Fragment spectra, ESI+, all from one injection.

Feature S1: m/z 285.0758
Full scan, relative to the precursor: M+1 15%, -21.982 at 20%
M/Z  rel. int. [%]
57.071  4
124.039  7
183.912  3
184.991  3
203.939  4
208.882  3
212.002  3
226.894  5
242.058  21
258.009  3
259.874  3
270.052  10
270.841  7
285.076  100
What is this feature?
[M+H]+ of C16H12O5; a weak lead is Acacetin, COc1ccc(-c2cc(=O)c3c(O)cc(O)cc3o2)cc1 or something close to it. Observed at 2.8 min. Energy setting: 40.

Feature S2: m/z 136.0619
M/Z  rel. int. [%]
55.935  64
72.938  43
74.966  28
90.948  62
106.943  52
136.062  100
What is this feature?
Best ion formula, uncertain: C5H6N5+. Possibly formed in the source. Much of the strong signal is not assigned to this ion. The spectrum may be mixed. Observed at 2.8 min. Energy setting: 40.

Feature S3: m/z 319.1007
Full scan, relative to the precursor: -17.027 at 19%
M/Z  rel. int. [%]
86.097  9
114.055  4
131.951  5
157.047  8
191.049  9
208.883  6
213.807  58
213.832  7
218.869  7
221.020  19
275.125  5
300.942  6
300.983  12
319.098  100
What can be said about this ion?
Mass differences fit C6H10O5 to 157.047. By mass alone: 114.055 C5H8NO2+, 86.097 C5H12N+. Commonly read as 86.097 (leucine or isoleucine immonium), though other structures fit. Observed at 2.8 min. Energy setting: 40.

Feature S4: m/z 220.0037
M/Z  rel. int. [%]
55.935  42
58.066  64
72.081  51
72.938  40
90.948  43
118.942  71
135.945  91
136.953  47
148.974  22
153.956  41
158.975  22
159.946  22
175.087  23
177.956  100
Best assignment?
Likely inorganic or metal-containing ion. Confidence 0.80. The spectrum may be mixed. Observed at 2.8 min. Energy setting: 40.

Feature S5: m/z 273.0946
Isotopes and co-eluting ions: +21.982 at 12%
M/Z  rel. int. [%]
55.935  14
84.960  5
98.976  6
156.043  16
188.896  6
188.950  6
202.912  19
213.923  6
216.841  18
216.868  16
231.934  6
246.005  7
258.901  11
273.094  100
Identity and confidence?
Likely inorganic or metal-containing ion. A better scan would help confirm this. Confidence 0.78. Observed at 2.9 min. Energy setting: 40.

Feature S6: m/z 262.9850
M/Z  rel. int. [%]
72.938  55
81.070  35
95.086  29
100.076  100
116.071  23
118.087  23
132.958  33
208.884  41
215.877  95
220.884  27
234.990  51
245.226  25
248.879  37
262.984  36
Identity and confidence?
Mass differences fit CO to 234.990. The spectrum may be mixed. Observed at 2.9 min. Energy setting: 40.

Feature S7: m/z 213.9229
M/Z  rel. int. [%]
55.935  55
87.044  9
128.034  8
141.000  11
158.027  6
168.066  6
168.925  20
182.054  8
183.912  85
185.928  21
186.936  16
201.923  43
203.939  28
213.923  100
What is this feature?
Likely inorganic or metal-containing ion. Confidence 0.80. The spectrum may be mixed. Observed at 2.9 min. Energy setting: 40.

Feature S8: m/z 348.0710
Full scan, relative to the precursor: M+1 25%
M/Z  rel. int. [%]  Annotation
84.960  4
97.029  7  C5H5O2+
124.852  4
136.062  100
205.772  5
300.976  17
348.071  7  C10H15N5O7P+ (precursor)
Annotation?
Best ion formula, uncertain: C10H15N5O7P+. Confidence 0.78. Observed at 2.9 min. Energy setting: 40.
Chance of each structure for C10H14N5O7P [M+H]+: adenosine 5'-monophosphate, Nc1ncnc2c1ncn2C1OC(COP(=O)(O)O)C(O)C1O 0.21 | 2'-Adenylic acid, Nc1ncnc2c1ncn2C1OC(CO)C(O)C1OP(=O)(O)O 0.05 | other 0.74

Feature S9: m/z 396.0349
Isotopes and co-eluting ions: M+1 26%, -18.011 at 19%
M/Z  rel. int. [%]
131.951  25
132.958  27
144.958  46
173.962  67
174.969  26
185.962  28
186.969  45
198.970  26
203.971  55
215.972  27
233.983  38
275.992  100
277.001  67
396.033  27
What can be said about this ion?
Likely inorganic or metal-containing ion. Confidence 0.80. Observed at 2.9 min. Energy setting: 40.

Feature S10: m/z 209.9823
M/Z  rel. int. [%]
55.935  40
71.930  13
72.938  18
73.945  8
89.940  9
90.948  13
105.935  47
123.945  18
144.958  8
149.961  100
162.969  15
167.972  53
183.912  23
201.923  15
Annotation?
Likely inorganic or metal-containing ion. Confidence 0.80. The spectrum may be mixed. Observed at 2.9 min. Energy setting: 40.

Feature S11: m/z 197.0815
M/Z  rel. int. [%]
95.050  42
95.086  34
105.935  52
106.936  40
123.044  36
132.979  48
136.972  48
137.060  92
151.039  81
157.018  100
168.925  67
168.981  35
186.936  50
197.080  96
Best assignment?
Mass differences fit C2H6O to 151.039, C2H4O2 to 137.060. By mass alone: 95.086 C7H11+, 95.050 C6H7O+. The spectrum may be mixed. Observed at 2.9 min. Energy setting: 40.

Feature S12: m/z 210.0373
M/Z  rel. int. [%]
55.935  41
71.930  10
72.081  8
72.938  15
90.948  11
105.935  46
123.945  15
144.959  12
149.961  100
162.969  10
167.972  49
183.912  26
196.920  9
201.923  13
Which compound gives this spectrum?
Likely inorganic or metal-containing ion. Confidence 0.80. The spectrum may be mixed. Observed at 2.9 min. Energy setting: 40.

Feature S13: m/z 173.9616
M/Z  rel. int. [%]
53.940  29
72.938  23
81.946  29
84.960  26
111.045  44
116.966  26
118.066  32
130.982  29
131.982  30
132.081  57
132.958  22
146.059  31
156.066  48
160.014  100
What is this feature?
Unassigned. The spectrum may be mixed. Observed at 2.9 min. Energy setting: 40.

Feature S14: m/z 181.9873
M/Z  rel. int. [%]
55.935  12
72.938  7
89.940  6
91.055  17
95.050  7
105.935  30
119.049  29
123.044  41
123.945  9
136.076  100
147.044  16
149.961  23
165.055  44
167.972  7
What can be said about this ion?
Likely inorganic or metal-containing ion. Confidence 0.80. The spectrum may be mixed. Observed at 2.9 min. Energy setting: 40.

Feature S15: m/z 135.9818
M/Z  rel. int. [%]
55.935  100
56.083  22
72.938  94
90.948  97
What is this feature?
Likely inorganic or metal-containing ion. Confidence 0.80. The spectrum may be mixed. Observed at 2.9 min. Energy setting: 40.

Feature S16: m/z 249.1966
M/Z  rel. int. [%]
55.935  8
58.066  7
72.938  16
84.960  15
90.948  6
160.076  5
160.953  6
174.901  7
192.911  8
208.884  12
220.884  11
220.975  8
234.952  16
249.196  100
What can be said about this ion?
Likely inorganic or metal-containing ion. Confidence 0.80. The spectrum may be mixed. Observed at 2.9 min. Energy setting: 40.

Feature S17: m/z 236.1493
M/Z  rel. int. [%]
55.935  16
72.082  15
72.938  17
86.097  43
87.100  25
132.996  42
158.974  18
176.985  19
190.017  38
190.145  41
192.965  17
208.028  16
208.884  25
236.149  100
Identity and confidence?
Mass differences fit CH2O2 to 190.145. By mass alone: 86.097 C5H12N+, 72.082 C4H10N+. Commonly read as 86.097 (leucine or isoleucine immonium), though other structures fit. The spectrum may be mixed. Observed at 2.9 min. Energy setting: 40.

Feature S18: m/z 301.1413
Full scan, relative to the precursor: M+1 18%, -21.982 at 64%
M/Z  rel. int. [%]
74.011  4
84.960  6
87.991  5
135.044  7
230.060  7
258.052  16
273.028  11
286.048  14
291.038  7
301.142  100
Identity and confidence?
Ion formula C16H22NaO4+; adduct and structure open. This ion alone may not settle the call. Observed at 2.9 min. Energy setting: 40.

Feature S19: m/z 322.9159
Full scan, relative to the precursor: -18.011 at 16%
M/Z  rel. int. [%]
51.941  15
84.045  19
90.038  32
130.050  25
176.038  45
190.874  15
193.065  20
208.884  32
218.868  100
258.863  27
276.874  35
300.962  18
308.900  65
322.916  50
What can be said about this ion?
Likely inorganic or metal-containing ion. Confidence 0.80. Observed at 2.9 min. Energy setting: 40.

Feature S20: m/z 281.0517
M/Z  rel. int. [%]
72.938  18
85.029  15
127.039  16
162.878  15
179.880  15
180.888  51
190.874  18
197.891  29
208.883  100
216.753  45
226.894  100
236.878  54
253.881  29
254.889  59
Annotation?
Likely inorganic or metal-containing ion. Confidence 0.80. The spectrum may be mixed. Observed at 2.9 min. Energy setting: 40.

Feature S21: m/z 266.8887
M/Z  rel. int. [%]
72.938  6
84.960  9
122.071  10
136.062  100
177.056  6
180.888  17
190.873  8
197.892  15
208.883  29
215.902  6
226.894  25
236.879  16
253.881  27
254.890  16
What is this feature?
Likely inorganic or metal-containing ion. Confidence 0.80. The spectrum may be mixed. Observed at 2.9 min. Energy setting: 40.

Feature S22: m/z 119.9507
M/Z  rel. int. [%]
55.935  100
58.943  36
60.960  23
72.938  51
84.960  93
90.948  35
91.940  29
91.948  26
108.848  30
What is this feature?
Likely inorganic or metal-containing ion. Confidence 0.80. The spectrum may be mixed. Observed at 2.9 min. Energy setting: 40.

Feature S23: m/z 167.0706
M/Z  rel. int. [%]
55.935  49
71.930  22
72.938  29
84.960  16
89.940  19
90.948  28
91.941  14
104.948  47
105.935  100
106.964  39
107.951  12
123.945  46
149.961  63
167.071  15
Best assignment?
Likely inorganic or metal-containing ion. Confidence 0.80. The spectrum may be mixed. Observed at 2.9 min. Energy setting: 40.

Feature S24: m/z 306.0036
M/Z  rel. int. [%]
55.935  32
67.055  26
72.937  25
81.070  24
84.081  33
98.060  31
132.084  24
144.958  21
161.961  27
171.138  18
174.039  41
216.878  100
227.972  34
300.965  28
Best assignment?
Likely iron adduct ion: FeC9H14O8+. Confidence 0.60. The spectrum may be mixed. Observed at 2.9 min. Energy setting: 40.

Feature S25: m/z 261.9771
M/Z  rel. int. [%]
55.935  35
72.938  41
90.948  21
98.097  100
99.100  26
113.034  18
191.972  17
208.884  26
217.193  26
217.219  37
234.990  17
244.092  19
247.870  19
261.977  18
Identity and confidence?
Likely inorganic or metal-containing ion. Confidence 0.80. The spectrum may be mixed. Observed at 2.9 min. Energy setting: 40.

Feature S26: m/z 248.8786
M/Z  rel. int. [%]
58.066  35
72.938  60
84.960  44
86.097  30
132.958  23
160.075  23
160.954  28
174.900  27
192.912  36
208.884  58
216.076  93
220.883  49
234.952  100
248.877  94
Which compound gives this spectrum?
Likely inorganic or metal-containing ion. Confidence 0.80. The spectrum may be mixed. Observed at 2.9 min. Energy setting: 40.

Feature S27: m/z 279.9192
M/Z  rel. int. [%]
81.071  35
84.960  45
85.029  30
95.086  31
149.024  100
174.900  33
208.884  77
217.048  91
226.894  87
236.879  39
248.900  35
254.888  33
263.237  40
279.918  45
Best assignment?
No annotation. The spectrum may be mixed. Observed at 3.0 min. Energy setting: 40.

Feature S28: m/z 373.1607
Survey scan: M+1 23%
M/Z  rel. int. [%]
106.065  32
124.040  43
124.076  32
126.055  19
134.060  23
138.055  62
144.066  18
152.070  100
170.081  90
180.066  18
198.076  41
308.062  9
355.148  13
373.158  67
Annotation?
Formula candidates: C16H25N2O8+, score 0.87. The first would be C16H24N2O8 as [M+H]+. If C16H25N2O8+: assigned ions: 198.076 C9H12NO4+, 180.066 C9H10NO3+, 170.081 C8H12NO3+, 152.070 C8H10NO2+, 144.066 C6H10NO3+, 138.055 C7H8NO2+, 134.060 C8H8NO+, 126.055 C6H8NO2+, 124.076 C7H10NO+, 124.040 C6H6NO2+, 106.065 C7H8N+. Mass differences fit C8H13NO5 to 170.081. Observed at 3.0 min. Energy setting: 40.

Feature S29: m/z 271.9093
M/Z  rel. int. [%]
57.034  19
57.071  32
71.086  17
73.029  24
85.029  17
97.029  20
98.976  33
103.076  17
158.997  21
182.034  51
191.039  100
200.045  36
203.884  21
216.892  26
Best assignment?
Likely inorganic or metal-containing ion. A better scan would help confirm this. Confidence 0.78. The spectrum may be mixed. Observed at 3.0 min. Energy setting: 40.

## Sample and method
Organism: Triticum aestivum
Mass spectrometer: Thermo Q Exactive HF-X Orbitrap
Sample: strain: Zhengmai 7698; material: grain; method: positive polarity, C18; extract: 80% methanol; cultivar: ZM7698; sample source: wheat grains
Study: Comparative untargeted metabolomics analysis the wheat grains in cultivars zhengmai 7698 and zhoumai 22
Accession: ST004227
